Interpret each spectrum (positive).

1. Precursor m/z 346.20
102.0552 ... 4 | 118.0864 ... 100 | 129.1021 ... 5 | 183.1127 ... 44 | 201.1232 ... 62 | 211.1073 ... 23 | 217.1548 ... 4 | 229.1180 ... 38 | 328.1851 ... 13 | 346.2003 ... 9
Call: By mass alone: 129.1021 C6H13N2O+, 118.0864 C5H12NO2+. No confident formula. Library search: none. Retention 1.7 min.

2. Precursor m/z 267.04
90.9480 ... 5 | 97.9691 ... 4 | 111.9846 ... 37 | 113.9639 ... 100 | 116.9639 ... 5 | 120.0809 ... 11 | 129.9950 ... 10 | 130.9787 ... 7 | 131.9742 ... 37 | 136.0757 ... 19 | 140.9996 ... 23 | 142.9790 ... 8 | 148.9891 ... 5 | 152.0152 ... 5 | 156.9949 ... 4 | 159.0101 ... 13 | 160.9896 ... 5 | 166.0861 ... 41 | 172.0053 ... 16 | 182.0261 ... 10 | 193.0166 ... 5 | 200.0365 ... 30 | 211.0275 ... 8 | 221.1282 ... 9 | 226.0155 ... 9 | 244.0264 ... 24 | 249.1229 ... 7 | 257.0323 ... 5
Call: Reads as iron adduct ion (FeC8H16N2O3Na+). Retention 1.7 min.

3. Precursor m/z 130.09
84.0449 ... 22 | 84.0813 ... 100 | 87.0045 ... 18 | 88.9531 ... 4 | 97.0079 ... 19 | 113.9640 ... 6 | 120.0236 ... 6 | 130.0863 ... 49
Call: No confident formula. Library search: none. Retention 1.8 min.

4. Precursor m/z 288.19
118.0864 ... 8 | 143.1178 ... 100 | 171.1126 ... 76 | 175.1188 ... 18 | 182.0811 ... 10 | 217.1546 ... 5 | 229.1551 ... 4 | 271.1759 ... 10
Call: By mass alone: 171.1126 C8H15N2O2+, 143.1178 C7H15N2O+, 118.0864 C5H12NO2+. No confident formula. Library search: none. Retention 1.8 min.

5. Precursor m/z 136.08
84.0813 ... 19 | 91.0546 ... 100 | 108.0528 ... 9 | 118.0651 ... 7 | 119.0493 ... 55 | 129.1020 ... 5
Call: No confident formula. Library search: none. Retention 1.6 min.

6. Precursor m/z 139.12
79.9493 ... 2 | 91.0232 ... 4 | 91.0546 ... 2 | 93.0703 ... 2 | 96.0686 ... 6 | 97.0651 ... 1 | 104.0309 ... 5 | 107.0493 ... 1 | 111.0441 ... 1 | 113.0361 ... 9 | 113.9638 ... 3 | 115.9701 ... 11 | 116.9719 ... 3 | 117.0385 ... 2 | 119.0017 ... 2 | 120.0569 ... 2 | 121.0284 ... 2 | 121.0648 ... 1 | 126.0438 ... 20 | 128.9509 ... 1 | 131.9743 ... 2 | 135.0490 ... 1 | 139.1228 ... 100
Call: No confident formula. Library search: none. Retention 1.6 min.

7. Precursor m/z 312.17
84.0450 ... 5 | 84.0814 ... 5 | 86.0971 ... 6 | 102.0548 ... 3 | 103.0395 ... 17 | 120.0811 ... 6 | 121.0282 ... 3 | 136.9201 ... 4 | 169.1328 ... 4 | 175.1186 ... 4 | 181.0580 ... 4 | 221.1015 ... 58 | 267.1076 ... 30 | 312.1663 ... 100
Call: By mass alone: 120.0811 C8H10N+, 103.0395 C4H7O3+, 102.0548 C4H8NO2+, 84.0814 C5H10N+, 84.0450 C4H6NO+. No confident formula. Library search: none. Retention 2.0 min.

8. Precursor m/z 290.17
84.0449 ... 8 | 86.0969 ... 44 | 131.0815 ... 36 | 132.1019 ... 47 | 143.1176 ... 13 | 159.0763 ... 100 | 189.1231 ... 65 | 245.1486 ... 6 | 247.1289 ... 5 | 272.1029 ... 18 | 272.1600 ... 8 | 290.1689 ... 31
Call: By mass alone: 159.0763 C6H11N2O3+, 143.1176 C7H15N2O+, 132.1019 C6H14NO2+, 131.0815 C5H11N2O2+, 86.0969 C5H12N+, 84.0449 C4H6NO+. Often a marker: 86.0969 (leucine or isoleucine immonium); isomers are possible. No confident formula. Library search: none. Retention 2.0 min.

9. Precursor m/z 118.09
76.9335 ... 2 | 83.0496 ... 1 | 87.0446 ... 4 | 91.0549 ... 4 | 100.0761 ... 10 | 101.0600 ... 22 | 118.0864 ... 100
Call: No confident formula. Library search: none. Retention 1.8 min.

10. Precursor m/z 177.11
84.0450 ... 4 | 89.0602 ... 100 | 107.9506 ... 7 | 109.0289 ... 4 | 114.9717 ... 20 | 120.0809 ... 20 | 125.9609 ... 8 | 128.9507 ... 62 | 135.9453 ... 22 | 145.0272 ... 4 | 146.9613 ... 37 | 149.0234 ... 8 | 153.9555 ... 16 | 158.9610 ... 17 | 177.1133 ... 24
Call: Possibly a dimer of the ion at 89.0602. No confident formula. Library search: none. Retention 1.8 min.

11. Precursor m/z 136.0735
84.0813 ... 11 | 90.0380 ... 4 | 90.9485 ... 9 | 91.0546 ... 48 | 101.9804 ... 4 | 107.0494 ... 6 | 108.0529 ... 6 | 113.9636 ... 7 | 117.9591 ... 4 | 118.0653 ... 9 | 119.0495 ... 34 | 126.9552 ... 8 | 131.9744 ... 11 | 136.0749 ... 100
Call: By mass alone: 84.0813 C5H10N+. Often a marker: 84.0813 (lysine or pipecolate immonium); isomers are possible. No confident formula. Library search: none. Retention 2.0 min.

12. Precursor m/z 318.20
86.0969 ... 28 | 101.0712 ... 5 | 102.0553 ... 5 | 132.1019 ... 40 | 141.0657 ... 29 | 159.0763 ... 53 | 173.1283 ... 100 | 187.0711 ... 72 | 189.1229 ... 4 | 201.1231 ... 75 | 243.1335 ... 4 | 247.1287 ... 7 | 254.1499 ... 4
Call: By mass alone: 132.1019 C6H14NO2+, 86.0969 C5H12N+. Often a marker: 86.0969 (leucine or isoleucine immonium); isomers are possible. No confident formula. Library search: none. Retention 1.7 min.

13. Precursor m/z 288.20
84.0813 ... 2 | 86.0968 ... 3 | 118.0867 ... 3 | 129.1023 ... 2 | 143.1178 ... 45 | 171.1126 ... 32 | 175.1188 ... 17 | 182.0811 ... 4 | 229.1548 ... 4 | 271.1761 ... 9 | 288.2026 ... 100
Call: By mass alone: 118.0867 C5H12NO2+, 86.0968 C5H12N+. No confident formula. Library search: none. Retention 1.7 min.

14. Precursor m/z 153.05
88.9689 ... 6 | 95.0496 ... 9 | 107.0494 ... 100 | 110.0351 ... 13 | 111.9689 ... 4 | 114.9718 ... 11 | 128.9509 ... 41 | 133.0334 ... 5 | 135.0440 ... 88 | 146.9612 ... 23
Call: No confident formula. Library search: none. Retention 1.9 min.

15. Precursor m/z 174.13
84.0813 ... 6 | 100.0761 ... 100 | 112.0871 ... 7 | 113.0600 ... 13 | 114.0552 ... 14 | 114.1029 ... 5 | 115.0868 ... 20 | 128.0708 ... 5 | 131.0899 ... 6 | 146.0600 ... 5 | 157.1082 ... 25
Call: By mass alone: 84.0813 C5H10N+. No confident formula. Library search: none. Retention 1.8 min.

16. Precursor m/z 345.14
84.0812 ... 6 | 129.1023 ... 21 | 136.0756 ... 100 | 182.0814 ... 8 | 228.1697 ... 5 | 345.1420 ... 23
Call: By mass alone: 136.0756 C8H10NO+, 129.1023 C6H13N2O+, 84.0812 C5H10N+. Often a marker: 136.0756 (tyrosine immonium); isomers are possible. No confident formula. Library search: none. Retention 1.9 min.

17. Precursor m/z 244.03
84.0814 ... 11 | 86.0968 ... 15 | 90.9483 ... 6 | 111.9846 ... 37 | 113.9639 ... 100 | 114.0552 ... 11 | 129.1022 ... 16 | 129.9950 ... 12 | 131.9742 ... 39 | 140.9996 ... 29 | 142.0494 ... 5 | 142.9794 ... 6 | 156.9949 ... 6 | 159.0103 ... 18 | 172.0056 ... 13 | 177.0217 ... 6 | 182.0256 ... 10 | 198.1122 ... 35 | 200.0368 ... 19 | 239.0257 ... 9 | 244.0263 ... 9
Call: No confident formula. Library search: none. Retention 1.9 min.

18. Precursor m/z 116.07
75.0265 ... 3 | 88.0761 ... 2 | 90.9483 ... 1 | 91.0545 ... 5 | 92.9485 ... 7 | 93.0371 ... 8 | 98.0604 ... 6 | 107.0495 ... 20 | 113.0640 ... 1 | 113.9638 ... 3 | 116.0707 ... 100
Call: By mass alone: 98.0604 C5H8NO+, 88.0761 C4H10NO+. No confident formula. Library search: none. Retention 1.9 min.

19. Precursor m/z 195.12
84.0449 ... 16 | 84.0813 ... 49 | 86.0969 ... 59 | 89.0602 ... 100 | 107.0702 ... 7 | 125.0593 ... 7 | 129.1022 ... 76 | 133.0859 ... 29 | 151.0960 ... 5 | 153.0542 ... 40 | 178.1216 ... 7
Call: By mass alone: 129.1022 C6H13N2O+. No confident formula. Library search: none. Retention 1.6 min.

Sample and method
Organism: Homo sapiens
MS platform: Q Exactive
This injection: method: Q Exactive; material: feces
Project: AMG SeedGrant
MassIVE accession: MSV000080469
